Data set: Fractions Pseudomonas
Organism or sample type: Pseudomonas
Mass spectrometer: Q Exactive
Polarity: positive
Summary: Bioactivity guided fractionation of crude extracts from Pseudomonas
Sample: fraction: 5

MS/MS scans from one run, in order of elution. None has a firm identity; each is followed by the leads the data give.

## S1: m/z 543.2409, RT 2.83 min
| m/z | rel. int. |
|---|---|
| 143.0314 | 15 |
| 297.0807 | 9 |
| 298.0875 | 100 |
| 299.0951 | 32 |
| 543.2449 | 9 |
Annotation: C25H36N4NaO8+; most likely C25H36N4O8 as [M+Na]+. No structure assigned. Another ion of the same compound would help confirm this. Estimated probability 0.74.
Assigned peaks: 143.0314 C4H8NaO4+; 297.0807 C9H14N4NaO6+; 299.0951 C9H16N4NaO6+; 543.2449 C25H36N4NaO8+ precursor

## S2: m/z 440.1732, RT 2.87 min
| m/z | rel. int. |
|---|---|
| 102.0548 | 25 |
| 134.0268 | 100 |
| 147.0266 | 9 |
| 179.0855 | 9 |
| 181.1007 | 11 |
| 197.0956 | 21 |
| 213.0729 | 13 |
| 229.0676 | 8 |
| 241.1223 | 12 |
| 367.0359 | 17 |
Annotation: Formula candidates: C21H30NO7S+ (score 0.64, explains 90%). If C21H30NO7S+: fragment formulas: 241.1223 C16H17O2+, 229.0676 C14H13OS+, 213.0729 C14H13S+, 197.0956 C14H13O+, 181.1007 C14H13+, 179.0855 C14H11+, 147.0266 C9H7S+, 134.0268 C4H8NO2S+, 102.0548 C4H8NO2+.

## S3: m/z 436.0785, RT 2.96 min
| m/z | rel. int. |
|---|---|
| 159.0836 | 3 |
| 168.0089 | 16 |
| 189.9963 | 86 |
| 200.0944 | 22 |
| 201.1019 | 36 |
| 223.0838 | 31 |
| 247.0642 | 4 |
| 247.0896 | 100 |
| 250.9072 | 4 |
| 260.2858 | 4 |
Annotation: Formula candidates: C16H19N3NaO8S+ (score 0.38, explains 87%).

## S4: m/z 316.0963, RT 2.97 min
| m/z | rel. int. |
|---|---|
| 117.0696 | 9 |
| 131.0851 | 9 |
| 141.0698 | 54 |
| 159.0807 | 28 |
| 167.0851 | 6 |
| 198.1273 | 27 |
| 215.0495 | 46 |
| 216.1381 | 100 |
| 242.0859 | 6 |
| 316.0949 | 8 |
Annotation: Tentative composition C15H19NNaO3S+. Another ion of the same compound would help confirm this. Estimated probability 0.65.
Assigned peaks: 117.0696 C9H9+; 131.0851 C10H11+; 159.0807 C11H11O+; 167.0851 C13H11+; 198.1273 C14H16N+; 215.0495 C11H12NaOS+; 216.1381 C14H18NO+ (CHNaO2S lost); 316.0949 C15H19NNaO3S+ precursor

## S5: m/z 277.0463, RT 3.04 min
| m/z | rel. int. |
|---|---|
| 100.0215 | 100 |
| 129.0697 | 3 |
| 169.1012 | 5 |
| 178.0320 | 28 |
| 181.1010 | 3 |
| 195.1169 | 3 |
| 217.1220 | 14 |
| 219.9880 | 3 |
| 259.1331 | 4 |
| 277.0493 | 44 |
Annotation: Tentative composition C13H13N2OS2+. Estimated probability 0.62.
Assigned peaks: 100.0215 C4H6NS+; 169.1012 C13H13+; 178.0320 C9H8NOS+ (C4H5NS lost); 277.0493 C13H13N2OS2+ precursor

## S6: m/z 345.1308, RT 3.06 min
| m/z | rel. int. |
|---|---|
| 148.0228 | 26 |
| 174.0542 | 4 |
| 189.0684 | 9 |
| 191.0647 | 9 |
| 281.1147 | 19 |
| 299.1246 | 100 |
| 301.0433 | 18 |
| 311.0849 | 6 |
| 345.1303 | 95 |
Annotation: Tentative composition C17H22NaO6+. Estimated probability 0.72.
Assigned peaks: 281.1147 C16H18NaO3+ (CH2O2 + H2O lost); 299.1246 C16H20NaO4+ (CH2O2 lost); 345.1303 C17H22NaO6+ precursor

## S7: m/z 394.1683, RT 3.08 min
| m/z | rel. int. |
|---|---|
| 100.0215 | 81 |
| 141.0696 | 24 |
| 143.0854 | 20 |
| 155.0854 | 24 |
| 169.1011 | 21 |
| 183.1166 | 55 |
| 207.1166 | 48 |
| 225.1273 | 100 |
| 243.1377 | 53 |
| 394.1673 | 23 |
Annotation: Tentative composition C20H28NO5S+. Estimated probability 0.72.
Assigned peaks: 100.0215 C4H6NS+; 141.0696 C11H9+; 143.0854 C11H11+; 155.0854 C12H11+; 169.1011 C13H13+; 183.1166 C14H15+; 207.1166 C16H15+; 225.1273 C16H17O+; 243.1377 C16H19O2+; 394.1673 C20H28NO5S+ precursor

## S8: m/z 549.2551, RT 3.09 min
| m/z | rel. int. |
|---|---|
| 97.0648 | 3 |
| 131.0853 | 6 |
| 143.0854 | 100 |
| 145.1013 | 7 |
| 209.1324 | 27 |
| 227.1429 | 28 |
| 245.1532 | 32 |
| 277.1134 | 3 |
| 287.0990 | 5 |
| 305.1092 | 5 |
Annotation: Formula candidates: C26H37N4O9+ (score 0.08, explains 100%). Fragments with one fitting formula: 145.1013 C11H13+, 143.0854 C11H11+, 131.0853 C10H11+.

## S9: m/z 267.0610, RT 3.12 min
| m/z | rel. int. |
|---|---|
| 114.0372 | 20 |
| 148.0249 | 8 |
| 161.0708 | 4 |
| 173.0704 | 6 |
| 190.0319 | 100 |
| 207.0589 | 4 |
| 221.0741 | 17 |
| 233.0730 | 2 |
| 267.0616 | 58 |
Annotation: C12H15N2OS2+; most likely C12H14N2OS2 as [M+H]+. No structure assigned. Estimated probability 0.76.
Chance of each structure for C12H14N2OS2 [M+H]+: Oc1ccccc1C1=NC(C2NCCS2)CS1 (in silico) 15%; other 85%
Assigned peaks: 114.0372 C5H8NS+; 148.0249 C5H10NS2+; 173.0704 C10H9N2O+ (C2H6S2 lost); 190.0319 C10H8NOS+ (C2H7NS lost); 207.0589 C10H11N2OS+ (C2H4S lost); 221.0741 C11H13N2OS+ (CH2S lost); 267.0616 C12H15N2OS2+ precursor

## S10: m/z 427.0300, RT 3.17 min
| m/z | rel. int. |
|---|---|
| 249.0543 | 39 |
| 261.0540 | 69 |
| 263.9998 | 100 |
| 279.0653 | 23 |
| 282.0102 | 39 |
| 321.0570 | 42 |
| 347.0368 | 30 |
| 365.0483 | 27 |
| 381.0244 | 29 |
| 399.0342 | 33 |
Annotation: Losses from the precursor: CO to 399.0342, CH2O2 to 381.0244.

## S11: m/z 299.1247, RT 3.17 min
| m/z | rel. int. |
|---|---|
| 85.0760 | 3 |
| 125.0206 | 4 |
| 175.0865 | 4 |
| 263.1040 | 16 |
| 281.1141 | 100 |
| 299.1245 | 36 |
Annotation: Formula candidates: C16H20NaO4+ (score 0.17, explains 67%). Losses from the precursor: H2O to 281.1141, 2 H2O to 263.1040.

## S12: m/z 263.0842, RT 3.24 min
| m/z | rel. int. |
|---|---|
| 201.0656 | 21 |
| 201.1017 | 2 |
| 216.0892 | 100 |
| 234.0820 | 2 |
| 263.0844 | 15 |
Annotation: Tentative composition C13H15N2O2S+. Estimated probability 0.53.
Assigned peaks: 201.0656 C11H9N2O2+ (C2H6S lost); 216.0892 C12H12N2O2+•; 263.0844 C13H15N2O2S+ precursor

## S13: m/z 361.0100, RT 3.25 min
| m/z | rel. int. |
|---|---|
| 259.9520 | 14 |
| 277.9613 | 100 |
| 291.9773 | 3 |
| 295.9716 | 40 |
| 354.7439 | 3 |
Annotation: Likely inorganic or metal-containing ion. Estimated probability 0.65.

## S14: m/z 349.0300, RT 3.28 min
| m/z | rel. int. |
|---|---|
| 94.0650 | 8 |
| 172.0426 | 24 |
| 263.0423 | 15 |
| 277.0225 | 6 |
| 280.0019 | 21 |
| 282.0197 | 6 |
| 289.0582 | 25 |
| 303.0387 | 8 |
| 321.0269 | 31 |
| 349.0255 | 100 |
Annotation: Fragments with one fitting formula: 94.0650 C6H8N+.

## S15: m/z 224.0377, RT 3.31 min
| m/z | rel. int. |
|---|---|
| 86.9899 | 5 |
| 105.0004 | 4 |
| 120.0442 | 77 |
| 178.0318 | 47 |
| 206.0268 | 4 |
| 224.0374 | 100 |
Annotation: Likely Dihydroaeruginoic acid, O=C(O)C1CSC(c2ccccc2O)=N1 or a close isomer (C10H9NO3S, [M+H]+). Estimated probability 0.75.
Chance of each structure for C10H9NO3S [M+H]+: Dihydroaeruginoic acid, O=C(O)C1CSC(c2ccccc2O)=N1 46%; other 54%
Assigned peaks: 86.9899 C3H3OS+; 105.0004 C3H5O2S+; 120.0442 C7H6NO+; 178.0318 C9H8NOS+ (CH2O2 lost); 206.0268 C10H8NO2S+ (H2O lost); 224.0374 C10H10NO3S+ precursor

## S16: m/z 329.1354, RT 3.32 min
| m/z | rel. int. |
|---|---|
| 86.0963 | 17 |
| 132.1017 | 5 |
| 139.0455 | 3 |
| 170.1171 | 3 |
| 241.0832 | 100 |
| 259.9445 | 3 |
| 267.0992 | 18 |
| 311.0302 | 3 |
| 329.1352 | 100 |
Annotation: Formula candidates: C15H25N2O2S2+ (score 0.36, explains 88%). Fragments with one fitting formula: 86.0963 C5H12N+. Possible markers: 86.0963 (leucine or isoleucine immonium).

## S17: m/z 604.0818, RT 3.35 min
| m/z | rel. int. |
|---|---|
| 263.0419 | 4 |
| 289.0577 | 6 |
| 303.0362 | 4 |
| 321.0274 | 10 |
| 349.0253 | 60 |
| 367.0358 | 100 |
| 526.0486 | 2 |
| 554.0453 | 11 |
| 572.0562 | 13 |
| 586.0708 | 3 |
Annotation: Formula candidates: C19H26NO19S+ (score 0.10, explains 100%). Losses from the precursor: CH4O to 572.0562.

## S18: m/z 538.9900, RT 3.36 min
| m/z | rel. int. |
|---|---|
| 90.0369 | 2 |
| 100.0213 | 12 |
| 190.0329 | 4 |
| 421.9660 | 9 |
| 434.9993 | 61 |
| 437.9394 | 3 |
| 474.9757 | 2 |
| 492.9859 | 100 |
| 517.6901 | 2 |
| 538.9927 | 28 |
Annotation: Formula candidates: C16H15N2O15S2+ (score 0.09, explains 86%). Losses from the precursor: CH2O2 to 492.9859.

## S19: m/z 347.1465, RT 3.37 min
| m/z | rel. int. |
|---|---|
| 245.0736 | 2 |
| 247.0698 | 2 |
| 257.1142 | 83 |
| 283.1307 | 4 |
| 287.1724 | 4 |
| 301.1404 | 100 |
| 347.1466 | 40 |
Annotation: Tentative composition C17H24NaO6+. Estimated probability 0.59.
Assigned peaks: 257.1142 C14H18NaO3+ (C3H6O3 lost); 283.1307 C16H20NaO3+ (CH2O2 + H2O lost); 301.1404 C16H22NaO4+ (CH2O2 lost); 347.1466 C17H24NaO6+ precursor

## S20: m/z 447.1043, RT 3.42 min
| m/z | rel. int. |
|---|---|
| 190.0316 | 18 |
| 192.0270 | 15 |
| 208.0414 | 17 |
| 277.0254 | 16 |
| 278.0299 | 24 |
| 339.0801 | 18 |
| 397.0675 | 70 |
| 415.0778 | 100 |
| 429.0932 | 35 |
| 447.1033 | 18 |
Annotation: Losses from the precursor: H2O to 429.0932, CH4O to 415.0778.

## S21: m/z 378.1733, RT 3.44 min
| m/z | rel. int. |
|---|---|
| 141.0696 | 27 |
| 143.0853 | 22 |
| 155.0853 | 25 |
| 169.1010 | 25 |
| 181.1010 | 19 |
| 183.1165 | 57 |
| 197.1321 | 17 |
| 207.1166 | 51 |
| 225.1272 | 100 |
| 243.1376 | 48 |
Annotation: Tentative composition C20H28NO4S+. Estimated probability 0.79.
Assigned peaks: 141.0696 C11H9+; 143.0853 C11H11+; 155.0853 C12H11+; 169.1010 C13H13+; 181.1010 C14H13+; 183.1165 C14H15+; 197.1321 C15H17+; 207.1166 C16H15+; 225.1272 C16H17O+; 243.1376 C16H19O2+

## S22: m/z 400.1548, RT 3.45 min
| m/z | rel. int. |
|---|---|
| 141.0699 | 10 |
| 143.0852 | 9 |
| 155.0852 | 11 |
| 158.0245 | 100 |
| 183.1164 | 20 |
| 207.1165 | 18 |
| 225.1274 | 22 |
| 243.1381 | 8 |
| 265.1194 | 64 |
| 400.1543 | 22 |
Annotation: Tentative composition C20H27NNaO4S+. Another ion of the same compound would help confirm this. Estimated probability 0.77.
Assigned peaks: 143.0852 C11H11+; 155.0852 C12H11+; 183.1164 C14H15+; 207.1165 C16H15+; 265.1194 C16H18NaO2+; 400.1543 C20H27NNaO4S+ precursor

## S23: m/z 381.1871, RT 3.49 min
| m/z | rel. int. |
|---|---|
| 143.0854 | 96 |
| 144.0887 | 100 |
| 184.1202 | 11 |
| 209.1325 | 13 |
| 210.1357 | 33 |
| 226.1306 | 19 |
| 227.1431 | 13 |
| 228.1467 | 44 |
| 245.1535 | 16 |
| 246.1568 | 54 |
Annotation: Fragments with one fitting formula: 143.0854 C11H11+.

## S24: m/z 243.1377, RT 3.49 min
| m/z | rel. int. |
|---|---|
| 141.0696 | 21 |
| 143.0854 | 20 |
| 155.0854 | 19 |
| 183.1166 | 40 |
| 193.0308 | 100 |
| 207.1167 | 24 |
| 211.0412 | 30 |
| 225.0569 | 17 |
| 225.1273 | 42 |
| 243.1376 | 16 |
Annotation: The ion is C16H19O2+. Estimated probability 1.00.
Chance of each structure: 6-[2-[(E)-3-hydroxybut-1-enyl]phenyl]hex-5-enoic acid, CC(O)C=Cc1ccccc1C=CCCCC(=O)O as [M+H-H2O]+ 38%; O=C1CCC2(O1)C1CCC2Cc2ccccc2C1 as [M+H]+ 4%; O=C(O)CCC1(O)C2CCC1Cc1ccccc1C2 as [M+H-H2O]+ 3%; other 55%
Assigned peaks: 141.0696 C11H9+; 143.0854 C11H11+; 155.0854 C12H11+ (C4H8O2 lost); 183.1166 C14H15+ (C2H4O2 lost); 207.1167 C16H15+ (2 H2O lost); 225.1273 C16H17O+ (H2O lost); 243.1376 C16H19O2+ precursor

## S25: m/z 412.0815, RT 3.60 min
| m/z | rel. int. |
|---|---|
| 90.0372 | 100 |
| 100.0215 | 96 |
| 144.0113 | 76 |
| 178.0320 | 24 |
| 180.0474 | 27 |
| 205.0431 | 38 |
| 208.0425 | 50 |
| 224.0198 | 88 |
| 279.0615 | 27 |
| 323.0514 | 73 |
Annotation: Formula candidates: C16H18N3O8S+ (score 0.65, explains 100%). If right, neutral C16H17N3O8S, [M+H]+. If C16H18N3O8S+: fragment formulas: 323.0514 C13H11N2O8+, 279.0615 C12H11N2O6+, 224.0198 C9H6NO6+, 208.0425 C10H10NO2S+, 205.0431 C10H9N2OS+, 180.0474 C9H10NOS+, 178.0320 C9H8NOS+, 144.0113 C5H6NO2S+, 100.0215 C4H6NS+, 90.0372 C3H8NS+.

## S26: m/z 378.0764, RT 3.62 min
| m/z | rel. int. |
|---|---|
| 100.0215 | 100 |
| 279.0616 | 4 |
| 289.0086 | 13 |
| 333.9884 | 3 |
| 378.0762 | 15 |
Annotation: Formula candidates: C19H17NNaO4S+ (score 0.08, explains 82%).

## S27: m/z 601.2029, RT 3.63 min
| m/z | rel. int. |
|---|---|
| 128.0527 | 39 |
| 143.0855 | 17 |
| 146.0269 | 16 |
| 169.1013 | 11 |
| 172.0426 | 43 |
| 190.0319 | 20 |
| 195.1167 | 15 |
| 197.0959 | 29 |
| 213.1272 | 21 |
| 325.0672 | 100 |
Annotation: Tentative composition C30H37N2O7S2+. Estimated probability 0.66.
Assigned peaks: 128.0527 C6H10NS+; 143.0855 C11H11+; 146.0269 C5H8NO2S+; 169.1013 C13H13+; 172.0426 C7H10NO2S+; 190.0319 C10H8NOS+; 213.1272 C15H17O+

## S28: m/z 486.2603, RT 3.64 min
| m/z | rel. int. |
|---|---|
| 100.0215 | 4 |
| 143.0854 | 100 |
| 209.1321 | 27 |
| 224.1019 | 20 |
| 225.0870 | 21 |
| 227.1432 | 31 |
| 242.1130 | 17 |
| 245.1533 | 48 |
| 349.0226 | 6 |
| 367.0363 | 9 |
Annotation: Formula candidates: C26H36N3O6+ (score 0.29, explains 85%). Fragments with one fitting formula: 143.0854 C11H11+.

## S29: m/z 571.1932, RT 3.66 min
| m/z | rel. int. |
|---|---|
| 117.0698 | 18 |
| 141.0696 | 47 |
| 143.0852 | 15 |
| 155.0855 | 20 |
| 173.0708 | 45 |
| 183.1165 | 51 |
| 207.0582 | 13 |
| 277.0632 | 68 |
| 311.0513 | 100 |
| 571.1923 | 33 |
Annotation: Formula candidates: C29H35N2O6S2+ (score 0.11, explains 93%). Fragments with one fitting formula: 155.0855 C12H11+, 143.0852 C11H11+, 141.0696 C11H9+, 117.0698 C9H9+.

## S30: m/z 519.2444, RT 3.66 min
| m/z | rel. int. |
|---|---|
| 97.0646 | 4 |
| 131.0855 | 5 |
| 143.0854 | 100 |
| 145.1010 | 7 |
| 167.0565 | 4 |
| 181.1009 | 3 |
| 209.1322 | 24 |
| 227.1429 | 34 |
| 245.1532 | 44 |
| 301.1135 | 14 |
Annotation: Formula candidates: C24H39O12+ (score 0.77, explains 96%); C25H35N4O8+ (score 0.09, explains 100%). If right, neutral C24H38O12, [M+H]+. If C24H39O12+: main product ions: 301.1135 C10H21O10+, 245.1532 C16H21O2+, 227.1429 C16H19O+, 209.1322 C16H17+, 145.1010 C11H13+, 143.0854 C11H11+, 131.0855 C10H11+.

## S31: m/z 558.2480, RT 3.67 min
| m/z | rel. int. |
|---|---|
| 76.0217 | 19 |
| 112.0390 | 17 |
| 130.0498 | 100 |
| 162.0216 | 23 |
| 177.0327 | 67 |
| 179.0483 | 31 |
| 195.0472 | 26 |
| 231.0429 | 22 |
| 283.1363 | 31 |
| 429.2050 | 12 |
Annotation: Tentative composition C25H40N3O9S+. Estimated probability 0.57.
Assigned peaks: 76.0217 C2H6NS+; 112.0390 C5H6NO2+; 130.0498 C5H8NO3+; 162.0216 C5H8NO3S+; 195.0472 C10H11O2S+; 283.1363 C15H23O3S+; 429.2050 C20H33N2O6S+

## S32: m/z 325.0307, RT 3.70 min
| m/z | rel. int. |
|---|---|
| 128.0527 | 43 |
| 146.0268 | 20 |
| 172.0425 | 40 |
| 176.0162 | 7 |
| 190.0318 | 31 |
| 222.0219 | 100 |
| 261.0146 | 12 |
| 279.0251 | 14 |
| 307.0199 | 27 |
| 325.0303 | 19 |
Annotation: Formula candidates: C13H13N2O4S2+ (score 0.68, explains 100%). If right, neutral C13H12N2O4S2, [M+H]+. If C13H13N2O4S2+: fragments: 307.0199 C13H11N2O3S2+, 279.0251 C12H11N2O2S2+, 261.0146 C12H9N2OS2+, 222.0219 C10H8NO3S+, 190.0318 C10H8NOS+, 176.0162 C9H6NOS+, 172.0425 C7H10NO2S+, 146.0268 C5H8NO2S+. Losses from the precursor: H2O to 307.0199, CH2O2 to 279.0251, CH2O2 + H2O to 261.0146.

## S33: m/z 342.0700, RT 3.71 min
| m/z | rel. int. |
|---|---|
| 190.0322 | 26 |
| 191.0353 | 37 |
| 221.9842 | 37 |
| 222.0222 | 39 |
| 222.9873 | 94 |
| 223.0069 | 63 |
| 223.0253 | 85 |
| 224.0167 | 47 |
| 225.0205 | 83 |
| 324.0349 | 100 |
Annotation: No confident match or formula.

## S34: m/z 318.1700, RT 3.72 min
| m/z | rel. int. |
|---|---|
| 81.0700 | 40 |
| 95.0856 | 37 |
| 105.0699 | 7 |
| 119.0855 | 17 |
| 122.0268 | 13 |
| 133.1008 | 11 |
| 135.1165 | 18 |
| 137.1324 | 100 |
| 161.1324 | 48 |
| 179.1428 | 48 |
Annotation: Formula candidates: C18H24NO4+ (score 0.85, explains 93%). If C18H24NO4+: fragment formulas: 179.1428 C12H19O+, 161.1324 C12H17+, 137.1324 C10H17+, 135.1165 C10H15+, 133.1008 C10H13+, 119.0855 C9H11+, 105.0699 C8H9+, 95.0856 C7H11+, 81.0700 C6H9+.
